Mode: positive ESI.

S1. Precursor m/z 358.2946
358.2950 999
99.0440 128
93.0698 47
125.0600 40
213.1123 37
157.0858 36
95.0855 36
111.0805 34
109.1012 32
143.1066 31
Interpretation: Candidate ion formulas, none certain: C20H40NO4+ (score 0.88, explains 90%). Fragments with one fitting formula: 157.0858 C8H13O3+, 143.1066 C8H15O2+, 125.0600 C7H9O2+, 111.0805 C7H11O+, 109.1012 C8H13+, 99.0440 C5H7O2+, 95.0855 C7H11+, 93.0698 C7H9+. Eluted at 199 s.

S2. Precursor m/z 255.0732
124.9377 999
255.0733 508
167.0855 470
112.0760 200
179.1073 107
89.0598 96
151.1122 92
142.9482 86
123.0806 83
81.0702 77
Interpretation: Fragments with one fitting formula: 123.0806 C8H11O+, 112.0760 C6H10NO+, 89.0598 C4H9O2+, 81.0702 C6H9+. Eluted at 211 s.

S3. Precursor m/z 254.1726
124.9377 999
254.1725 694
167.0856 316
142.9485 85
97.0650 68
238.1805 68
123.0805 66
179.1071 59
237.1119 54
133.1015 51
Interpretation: Ion formula C12H25NNaO3+; adduct and structure open. This ion alone may not settle the call. Some main peaks are unassigned, so the spectrum may be mixed. Eluted at 209 s.

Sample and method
Sample origin: Homo sapiens
Mass spectrometer: Q Exactive
Sample: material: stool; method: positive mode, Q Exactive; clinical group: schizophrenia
Data set: Schizophrenia and aging study
